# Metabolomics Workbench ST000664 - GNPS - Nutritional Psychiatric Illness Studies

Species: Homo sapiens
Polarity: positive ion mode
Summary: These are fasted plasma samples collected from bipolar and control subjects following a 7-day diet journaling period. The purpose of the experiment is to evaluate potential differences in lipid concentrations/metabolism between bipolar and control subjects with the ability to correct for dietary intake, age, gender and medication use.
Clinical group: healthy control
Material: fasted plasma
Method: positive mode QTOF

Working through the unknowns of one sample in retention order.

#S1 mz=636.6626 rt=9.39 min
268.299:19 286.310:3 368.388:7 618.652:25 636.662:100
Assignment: Mass differences fit H2O to 618.652. [M+H]+ of C42H85NO2; a weak lead is N-[(2S,3R)-3-hydroxyoctadecan-2-yl]tetracosanamide, CCCCCCCCCCCCCCCCCCCCCCCC(=O)NC(C)C(O)CCCCCCCCCCCCCCC or something close to it.
Ranked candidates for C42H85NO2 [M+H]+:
N-[(2S,3R)-3-hydroxyoctadecan-2-yl]tetracosanamide, CCCCCCCCCCCCCCCCCCCCCCCC(=O)NC(C)C(O)CCCCCCCCCCCCCCC: 0.53
N-(1-hydroxyoctadecan-2-yl)tetracosanamide, CCCCCCCCCCCCCCCCCCCCCCCC(=O)NC(CO)CCCCCCCCCCCCCCCC: 0.05
other: 0.42

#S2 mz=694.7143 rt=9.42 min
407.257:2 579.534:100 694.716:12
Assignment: Reads as inorganic or metal-containing ion.

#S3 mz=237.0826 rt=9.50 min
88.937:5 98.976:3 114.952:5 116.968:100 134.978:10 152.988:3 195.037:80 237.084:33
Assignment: Probably not a sample metabolite as such: calcium adduct ion, CaC8H21O3S+.

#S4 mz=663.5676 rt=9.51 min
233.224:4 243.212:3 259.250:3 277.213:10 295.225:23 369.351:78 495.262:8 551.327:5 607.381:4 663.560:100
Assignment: Candidate ion formulas, none certain: C40H75N2O5+, score 0.10.

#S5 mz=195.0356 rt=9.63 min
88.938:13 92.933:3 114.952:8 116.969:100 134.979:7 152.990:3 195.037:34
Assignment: Reads as inorganic or metal-containing ion.

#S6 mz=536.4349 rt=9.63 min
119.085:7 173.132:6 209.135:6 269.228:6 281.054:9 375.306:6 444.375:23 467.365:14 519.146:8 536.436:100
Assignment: Fragments with one fitting formula: 119.085 C9H11+.

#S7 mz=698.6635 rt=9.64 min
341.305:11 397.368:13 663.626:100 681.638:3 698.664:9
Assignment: Mass differences fit H2O + NH3 to 663.626. Fragment formulas: 663.626 C43H83O4+, 397.368 C25H49O3+, 341.305 C21H41O3+. Tentative composition C43H88NO5+.

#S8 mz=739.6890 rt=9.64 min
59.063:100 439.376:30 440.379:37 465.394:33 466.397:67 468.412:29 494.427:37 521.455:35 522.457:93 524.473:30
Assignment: Ion formula C45H91N2O5+; adduct and structure open. This ion alone may not settle the call.

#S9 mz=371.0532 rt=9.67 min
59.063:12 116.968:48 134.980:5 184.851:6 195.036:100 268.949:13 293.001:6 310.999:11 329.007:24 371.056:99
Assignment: Reads as metal adduct ion.

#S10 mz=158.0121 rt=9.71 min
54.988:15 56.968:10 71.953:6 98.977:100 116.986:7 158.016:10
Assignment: Reads as inorganic or metal-containing ion.

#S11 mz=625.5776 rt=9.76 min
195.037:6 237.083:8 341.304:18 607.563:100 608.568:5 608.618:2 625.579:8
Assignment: Tentative composition C39H77O5+.

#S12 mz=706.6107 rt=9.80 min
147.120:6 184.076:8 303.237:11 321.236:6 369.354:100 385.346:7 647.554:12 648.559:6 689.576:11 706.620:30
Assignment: Peaks explained: 385.346 C27H45O+, 369.354 C27H45+, 184.076 C12H10NO+. C47H80NO3+; most likely C47H76O3 as [M+NH4]+. No structure assigned. Class: Steroids and steroid derivatives.

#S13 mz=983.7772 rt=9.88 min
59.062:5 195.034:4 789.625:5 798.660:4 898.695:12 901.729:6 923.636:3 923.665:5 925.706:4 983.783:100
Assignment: A weak lead: PS O-50:4, C56H104NO9P, [M+NH4]+.

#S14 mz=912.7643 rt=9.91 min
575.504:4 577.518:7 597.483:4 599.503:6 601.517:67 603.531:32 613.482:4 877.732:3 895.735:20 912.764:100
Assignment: Tentative composition C57H102NO7+.

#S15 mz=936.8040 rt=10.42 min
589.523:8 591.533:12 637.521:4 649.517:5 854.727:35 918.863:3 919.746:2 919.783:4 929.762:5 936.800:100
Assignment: Mass differences fit NH3 to 919.783. Ion formula C60H106NO6+; adduct and structure open. Class: Glycerolipids. This scan alone may not settle the call.

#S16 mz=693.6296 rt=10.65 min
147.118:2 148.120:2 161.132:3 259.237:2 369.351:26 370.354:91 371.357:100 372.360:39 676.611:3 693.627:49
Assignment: Candidate ion formulas, none certain: C46H81N2O2+, score 0.11.

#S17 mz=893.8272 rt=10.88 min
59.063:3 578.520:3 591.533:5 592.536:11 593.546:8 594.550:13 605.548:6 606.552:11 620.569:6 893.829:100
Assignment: Tentative composition C56H110NO6+. What was isolated is the M+1 isotope of that ion.

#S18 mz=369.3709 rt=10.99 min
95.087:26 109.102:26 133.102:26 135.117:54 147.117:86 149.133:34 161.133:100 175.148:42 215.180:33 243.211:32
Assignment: Fragments with one fitting formula: 161.133 C12H17+, 149.133 C11H17+, 147.117 C11H15+, 135.117 C10H15+, 133.102 C10H13+, 109.102 C8H13+, 95.087 C7H11+. Candidate ion formulas, none certain: C24H49O2+, score 0.50.

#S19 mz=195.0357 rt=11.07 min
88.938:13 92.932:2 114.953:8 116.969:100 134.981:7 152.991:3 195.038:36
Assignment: Reads as inorganic or metal-containing ion.

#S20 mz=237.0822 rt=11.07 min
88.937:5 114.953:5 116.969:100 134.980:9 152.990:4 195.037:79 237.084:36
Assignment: Probably not a sample metabolite as such: calcium adduct ion, CaC8H21O3S+.

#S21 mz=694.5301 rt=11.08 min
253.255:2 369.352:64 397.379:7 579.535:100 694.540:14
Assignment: Tentative composition C37H77NO8P+.

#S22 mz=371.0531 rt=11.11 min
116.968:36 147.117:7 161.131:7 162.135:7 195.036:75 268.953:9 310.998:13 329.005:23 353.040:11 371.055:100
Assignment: Reads as metal adduct ion. This scan alone may not settle the call.

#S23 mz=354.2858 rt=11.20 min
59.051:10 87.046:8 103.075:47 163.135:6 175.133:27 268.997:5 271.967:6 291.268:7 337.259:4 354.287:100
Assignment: No annotation.

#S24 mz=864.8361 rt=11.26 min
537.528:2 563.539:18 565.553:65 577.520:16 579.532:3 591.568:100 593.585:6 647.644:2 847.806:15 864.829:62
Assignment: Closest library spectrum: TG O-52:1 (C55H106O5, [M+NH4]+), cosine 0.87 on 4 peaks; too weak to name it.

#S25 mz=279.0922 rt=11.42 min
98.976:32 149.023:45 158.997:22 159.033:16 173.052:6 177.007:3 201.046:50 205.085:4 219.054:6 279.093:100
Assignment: Mass differences fit C6H6 to 201.046. Triphenylphosphine oxide, O=P(c1ccccc1)(c1ccccc1)c1ccccc1 or a close isomer (C18H15OP, [M+H]+).

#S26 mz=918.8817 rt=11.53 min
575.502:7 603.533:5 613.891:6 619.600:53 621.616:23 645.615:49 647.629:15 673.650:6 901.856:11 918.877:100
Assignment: Mass differences fit NH3 to 901.856. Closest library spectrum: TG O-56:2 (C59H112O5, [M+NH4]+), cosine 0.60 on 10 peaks; too weak to name it.

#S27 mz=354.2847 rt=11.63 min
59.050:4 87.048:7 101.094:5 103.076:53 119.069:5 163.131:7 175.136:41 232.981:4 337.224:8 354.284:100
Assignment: Fragments with one fitting formula: 119.069 C5H11O3+, 59.050 C3H7O+.

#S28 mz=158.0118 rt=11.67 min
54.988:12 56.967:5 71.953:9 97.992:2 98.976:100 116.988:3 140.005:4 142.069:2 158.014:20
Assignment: Reads as inorganic or metal-containing ion.

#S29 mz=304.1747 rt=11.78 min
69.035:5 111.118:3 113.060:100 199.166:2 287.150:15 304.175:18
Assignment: Mass differences fit NH3 to 287.150. Likely C=C(C)C(=O)OCCOCCOCCOC(=O)C(=C)C (C14H22O6, [M+NH4]+). Class: Carboxylic acids and derivatives.
Ranked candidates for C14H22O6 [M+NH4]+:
C=C(C)C(=O)OCCOCCOCCOC(=O)C(=C)C: 0.79
other: 0.21

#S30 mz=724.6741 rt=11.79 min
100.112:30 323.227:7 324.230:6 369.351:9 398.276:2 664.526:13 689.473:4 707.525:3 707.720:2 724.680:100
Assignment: Fragments with one fitting formula: 100.112 C6H14N+.

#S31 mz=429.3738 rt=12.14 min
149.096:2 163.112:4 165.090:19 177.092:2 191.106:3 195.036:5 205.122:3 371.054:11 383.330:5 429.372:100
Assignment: C29H49O2+; most likely C29H48O2 as [M+H]+. No structure assigned. Class: Prenol lipids.
Ranked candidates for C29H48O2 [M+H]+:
Cc1c(C)c2c(c(C)c1O)CCC(C)(C=CCC(C)CCCC(C)CCCC(C)C)O2: 0.25
C=C(C)C(CCC(C)CCCC(C)C)CCC1(C)CCc2c(C)c(O)c(C)c(C)c2O1: 0.03
other: 0.72

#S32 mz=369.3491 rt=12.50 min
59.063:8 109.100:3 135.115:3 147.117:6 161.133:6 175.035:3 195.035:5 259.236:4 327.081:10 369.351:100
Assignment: Tentative composition C27H45+. This scan alone may not settle the call.

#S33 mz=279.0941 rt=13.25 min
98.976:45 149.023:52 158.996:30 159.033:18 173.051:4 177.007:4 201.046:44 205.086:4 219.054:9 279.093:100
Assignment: Ion formula C18H16OP+; adduct and structure open. Some main peaks are unassigned, so the spectrum may be mixed.

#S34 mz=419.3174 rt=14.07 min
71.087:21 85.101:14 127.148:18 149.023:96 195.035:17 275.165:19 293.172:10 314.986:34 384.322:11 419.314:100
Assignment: Main product ions: 275.165 C17H23O3+, 149.023 C8H5O3+, 71.087 C5H11+. Tentative composition C26H43O4+. Class: Benzene and substituted derivatives.
Ranked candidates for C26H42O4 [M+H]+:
Diisononyl phthalate, CC(C)CCCCCCOC(=O)c1ccccc1C(=O)OCCCCCCC(C)C: 0.07
Bis(3,5,5-trimethylhexyl) phthalate, CC(CCOC(=O)c1ccccc1C(=O)OCCC(C)CC(C)(C)C)CC(C)(C)C: 0.03
other: 0.90
